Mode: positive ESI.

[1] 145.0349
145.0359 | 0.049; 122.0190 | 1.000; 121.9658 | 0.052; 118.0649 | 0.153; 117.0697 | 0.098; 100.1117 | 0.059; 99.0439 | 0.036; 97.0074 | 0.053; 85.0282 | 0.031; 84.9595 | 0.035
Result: Formula: undetermined. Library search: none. Elutes at 1.7 min.

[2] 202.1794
202.1797 | 1.000 "C11H24NO2+ (precursor)"; 185.0589 | 0.095; 184.1053 | 0.221; 183.1011 | 0.273; 166.0940 | 0.376; 165.0906 | 0.502; 148.0837 | 0.123; 147.0802 | 0.190; 144.0804 | 0.087; 138.0992 | 0.086; 137.0959 | 0.158; 123.1165 | 0.125 "C9H15+"; 121.1009 | 0.170; 120.0886 | 0.101; 119.0853 | 0.192; 118.0860 | 0.085; 109.1010 | 0.135 "C8H13+"; 102.0911 | 0.286; 102.0547 | 0.120; 95.0853 | 0.149 "C7H11+"; 93.0697 | 0.182 "C7H9+"; 91.0539 | 0.085 "C7H7+"; 85.0282 | 0.102 "C4H5O2+"; 81.0697 | 0.205 "C6H9+"; 79.0540 | 0.195 "C6H7+"; 67.0542 | 0.098 "C5H7+"; 62.0601 | 0.783; 57.0701 | 0.156 "C4H9+"
Result: Best ion formula, uncertain: C11H24NO2+. Elutes at 1.7 min.

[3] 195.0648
181.0854 | 0.474; 180.1013 | 0.292; 179.0697 | 0.064; 178.0857 | 0.080; 171.1010 | 0.084; 156.1015 | 0.112; 153.0905 | 1.000; 151.0750 | 0.072 "C9H11O2+"; 143.0335 | 0.080 "C6H7O4+"; 142.0495 | 0.463; 139.0749 | 0.260 "C8H11O2+"; 139.0386 | 0.381 "C7H7O3+"; 138.0909 | 0.083; 137.0594 | 0.441 "C8H9O2+"; 135.0801 | 0.107; 125.0957 | 0.057; 125.0593 | 0.326 "C7H9O2+"; 125.0230 | 0.488 "C6H5O3+"; 124.0390 | 0.070; 115.0386 | 0.233 "C5H7O3+"; 111.0801 | 0.172 "C7H11O+"; 109.0645 | 0.200 "C7H9O+"; 100.0390 | 0.111; 97.0281 | 0.135 "C5H5O2+"; 86.0962 | 0.065; 83.0125 | 0.095 "C4H3O2+"; 81.0697 | 0.182 "C6H9+"; 57.0700 | 0.066
Result: C10H11O4+; most likely C10H10O4 as [M+H]+. No structure assigned. Elutes at 1.7 min.

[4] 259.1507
231.0647 | 0.188; 227.1245 | 0.174 "C8H15N6O2+"; 203.0698 | 0.085; 195.0985 | 0.549 "C7H11N6O+"; 165.0879 | 1.000 "C6H9N6+"; 151.0723 | 0.185
Result: C9H19N6O3+; most likely C9H18N6O3 as [M+H]+. No structure assigned. This scan alone may not settle the call. Elutes at 1.7 min.
Candidates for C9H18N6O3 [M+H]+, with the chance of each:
- COCNc1nc(NCOC)nc(NCOC)n1 27%
- COCNc1nc(N)nc(N(COC)COC)n1 7%
- 4-N,5-N,6-N-tris(methoxymethyl)triazine-4,5,6-triamine, COCNc1nnnc(NCOC)c1NCOC 5%
- other 61%

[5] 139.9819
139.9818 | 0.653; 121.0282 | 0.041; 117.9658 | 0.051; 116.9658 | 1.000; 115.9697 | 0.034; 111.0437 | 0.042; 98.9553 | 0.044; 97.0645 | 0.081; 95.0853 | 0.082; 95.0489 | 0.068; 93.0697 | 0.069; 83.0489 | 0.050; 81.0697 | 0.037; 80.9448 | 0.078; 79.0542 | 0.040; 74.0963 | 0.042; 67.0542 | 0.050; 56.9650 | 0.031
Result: Formula: undetermined. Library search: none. Elutes at 1.7 min.

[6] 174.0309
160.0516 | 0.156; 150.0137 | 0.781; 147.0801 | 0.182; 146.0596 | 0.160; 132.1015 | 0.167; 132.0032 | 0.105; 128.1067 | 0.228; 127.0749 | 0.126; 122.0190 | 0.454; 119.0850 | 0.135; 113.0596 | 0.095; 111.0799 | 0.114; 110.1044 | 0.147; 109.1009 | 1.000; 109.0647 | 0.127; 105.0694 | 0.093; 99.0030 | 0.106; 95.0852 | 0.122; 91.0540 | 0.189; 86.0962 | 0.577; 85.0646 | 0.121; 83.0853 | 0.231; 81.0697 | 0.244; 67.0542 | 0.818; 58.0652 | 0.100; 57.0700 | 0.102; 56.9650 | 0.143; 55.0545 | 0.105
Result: Small ions: 113.0596 C6H9O2+, 109.0647 C7H9O+, 91.0540 C7H7+, 85.0646 C5H9O+, 81.0697 C6H9+, 67.0542 C5H7+, 58.0652 C3H8N+, 57.0700 C4H9+, 55.0545 C4H7+. Often a marker: 91.0540 (benzyl or tropylium); isomers are possible. Formula: undetermined. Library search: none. Elutes at 1.7 min.

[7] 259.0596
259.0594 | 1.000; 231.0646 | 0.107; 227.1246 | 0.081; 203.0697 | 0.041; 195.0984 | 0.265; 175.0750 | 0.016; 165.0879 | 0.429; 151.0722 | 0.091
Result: Composition C14H11O5+; not identified further. This scan alone may not settle the call. Elutes at 1.7 min.

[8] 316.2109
316.2108 | 0.555 "C16H30NO5+ (precursor)"; 299.0340 | 0.063; 287.0341 | 0.086; 257.0238 | 0.045; 216.1225 | 0.112 "C10H18NO4+"; 176.0918 | 0.034; 130.0648 | 0.035; 128.1066 | 0.038; 123.1165 | 0.235 "C9H15+"; 118.0649 | 0.031; 116.1068 | 0.038; 115.0387 | 0.045 "C5H7O3+"; 103.0944 | 0.033; 102.0911 | 1.000 "C5H12NO+"; 84.0806 | 0.033; 81.0697 | 0.059 "C6H9+"; 62.0601 | 0.056 "C2H8NO+"
Result: Tentatively COC(=O)CCC(=O)OCCN1C(C)(C)CC(O)CC1(C)C or a related isomer (C16H29NO5, [M+H]+). Elutes at 1.8 min.
Candidates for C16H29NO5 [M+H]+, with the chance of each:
- COC(=O)CCC(=O)OCCN1C(C)(C)CC(O)CC1(C)C 16%
- C=C(CC(=O)OC)OOCCN1C(C)(C)CC(O)CC1(C)C 6%
- COC(=O)CCC(=O)OCCN1C(C)(C)CCC(O)C1(C)C 5%
- COC(=O)CCC(=O)OC1CC(C)(C)N(CCO)C(C)(C)C1 (in silico) 3%
- other 70%

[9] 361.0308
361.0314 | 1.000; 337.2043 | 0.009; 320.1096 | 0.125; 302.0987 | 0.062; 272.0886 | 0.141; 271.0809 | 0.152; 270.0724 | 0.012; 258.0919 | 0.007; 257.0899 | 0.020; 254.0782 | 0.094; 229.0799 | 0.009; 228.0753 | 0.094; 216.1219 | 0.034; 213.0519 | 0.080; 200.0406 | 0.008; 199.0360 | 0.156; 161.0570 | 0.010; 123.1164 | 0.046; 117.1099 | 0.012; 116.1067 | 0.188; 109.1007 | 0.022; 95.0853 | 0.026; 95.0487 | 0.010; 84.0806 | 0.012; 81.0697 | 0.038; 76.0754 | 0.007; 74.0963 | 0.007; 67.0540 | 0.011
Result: Best ion formula, uncertain: C15H14KO8+. This ion alone may not settle the call. Elutes at 1.8 min.

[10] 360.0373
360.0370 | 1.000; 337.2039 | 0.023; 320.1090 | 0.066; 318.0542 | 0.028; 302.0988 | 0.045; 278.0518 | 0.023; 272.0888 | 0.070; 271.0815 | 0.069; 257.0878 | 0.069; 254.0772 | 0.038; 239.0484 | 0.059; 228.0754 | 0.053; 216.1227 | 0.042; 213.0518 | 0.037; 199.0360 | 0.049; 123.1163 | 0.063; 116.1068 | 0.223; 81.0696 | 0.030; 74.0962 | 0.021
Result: Small ions: 123.1163 C9H15+, 116.1068 C6H14NO+, 81.0696 C6H9+, 74.0962 C4H12N+. Formula: undetermined. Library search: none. Elutes at 1.8 min.

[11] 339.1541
303.0276 | 0.096; 299.0330 | 0.054; 298.2725 | 0.182; 294.0969 | 0.752 "C14H16NO6+"; 291.0279 | 0.096; 280.2629 | 0.102; 257.0471 | 0.172; 232.0963 | 0.093 "C13H14NO3+"; 203.0696 | 0.068 "C12H11O3+"; 184.1693 | 0.169; 177.0547 | 0.056 "C10H9O3+"; 176.0367 | 0.059; 155.0313 | 0.058; 149.0594 | 1.000 "C9H9O2+"; 131.0488 | 0.240 "C9H7O+"; 123.1165 | 0.083 "C9H15+"; 121.1004 | 0.090; 121.0649 | 0.058 "C8H9O+"; 109.1006 | 0.094 "C8H13+"; 102.0910 | 0.168 "C5H12NO+"; 97.1010 | 0.091 "C7H13+"; 95.0853 | 0.255 "C7H11+"; 93.0695 | 0.082 "C7H9+"; 83.0853 | 0.240 "C6H11+"; 81.0698 | 0.188 "C6H9+"; 69.0698 | 0.157 "C5H9+"; 57.0700 | 0.065 "C4H9+"; 55.0544 | 0.072 "C4H7+"
Result: Best ion formula, uncertain: C16H23N2O6+. Elutes at 1.8 min.

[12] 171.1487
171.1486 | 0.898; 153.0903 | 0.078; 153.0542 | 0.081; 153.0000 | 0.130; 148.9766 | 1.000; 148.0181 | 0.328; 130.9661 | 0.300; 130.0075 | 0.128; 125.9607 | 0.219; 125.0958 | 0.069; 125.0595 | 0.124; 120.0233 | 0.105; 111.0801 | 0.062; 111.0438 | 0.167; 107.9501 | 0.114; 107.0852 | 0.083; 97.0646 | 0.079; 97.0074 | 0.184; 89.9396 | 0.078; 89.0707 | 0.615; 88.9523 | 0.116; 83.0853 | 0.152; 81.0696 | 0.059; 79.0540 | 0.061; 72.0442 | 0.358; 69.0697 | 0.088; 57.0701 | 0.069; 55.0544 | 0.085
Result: Composition C9H19N2O+; not identified further. This scan alone may not settle the call. Much of the strong signal is not assigned to this ion. Elutes at 1.8 min.

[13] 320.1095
320.1097 | 0.262 "C14H19NNaO6+ (precursor)"; 302.0987 | 0.137 "C14H17NNaO5+"; 273.0917 | 0.059; 272.0883 | 0.648 "C13H15NNaO4+"; 271.0808 | 0.875; 270.0726 | 0.076; 255.0811 | 0.047; 254.0780 | 0.598; 253.0702 | 0.048 "C12H13O6+"; 230.0787 | 0.035; 229.0802 | 0.063; 228.0751 | 0.682 "C12H13NaO3+•"; 214.0493 | 0.031; 213.0517 | 0.438 "C11H10NaO3+"; 211.0724 | 0.068 "C12H12NaO2+"; 210.0649 | 0.054; 201.0521 | 0.058 "C10H10NaO3+"; 200.0408 | 0.081; 199.0361 | 1.000 "C10H8NaO3+"; 161.0568 | 0.110 "C8H10NaO2+"
Result: C14H19NNaO6+; most likely C14H19NO6 as [M+Na]+. No structure assigned. Elutes at 1.9 min.

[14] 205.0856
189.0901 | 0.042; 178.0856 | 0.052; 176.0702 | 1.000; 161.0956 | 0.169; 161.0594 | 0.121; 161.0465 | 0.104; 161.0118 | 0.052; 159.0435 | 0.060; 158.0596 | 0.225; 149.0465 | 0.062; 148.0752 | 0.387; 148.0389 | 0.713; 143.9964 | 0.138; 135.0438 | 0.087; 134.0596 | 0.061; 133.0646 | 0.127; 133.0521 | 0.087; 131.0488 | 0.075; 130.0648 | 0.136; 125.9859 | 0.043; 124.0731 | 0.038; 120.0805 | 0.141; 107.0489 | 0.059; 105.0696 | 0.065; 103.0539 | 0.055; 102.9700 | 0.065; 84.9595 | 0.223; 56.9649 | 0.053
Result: Neutral losses: CO2 to 161.0956. Small ions: 130.0648 C9H8N+, 107.0489 C7H7O+, 105.0696 C8H9+, 103.0539 C8H7+. Formula: undetermined. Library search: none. Elutes at 1.9 min.

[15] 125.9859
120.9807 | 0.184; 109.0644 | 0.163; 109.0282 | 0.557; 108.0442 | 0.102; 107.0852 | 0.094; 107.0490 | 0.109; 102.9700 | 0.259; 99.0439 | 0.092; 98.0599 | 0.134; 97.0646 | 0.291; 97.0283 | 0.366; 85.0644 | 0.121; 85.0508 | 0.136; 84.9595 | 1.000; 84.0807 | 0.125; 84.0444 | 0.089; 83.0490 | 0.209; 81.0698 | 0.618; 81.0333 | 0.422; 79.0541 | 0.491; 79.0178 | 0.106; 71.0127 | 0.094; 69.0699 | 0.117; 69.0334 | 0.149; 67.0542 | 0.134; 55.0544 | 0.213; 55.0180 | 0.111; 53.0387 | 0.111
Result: Small ions: 79.0178 C5H3O+. Formula: undetermined. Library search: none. Elutes at 1.9 min.

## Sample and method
Species: Alternaria
MS platform: Q Exactive
Sample: material: fungal culture extract; time: 3 weeks; extract: ethyl acetate; method: C18 reverse phase, positive ESI, Q Exactive
Dataset: Chemical and Genetic Fungal Diversity
Repository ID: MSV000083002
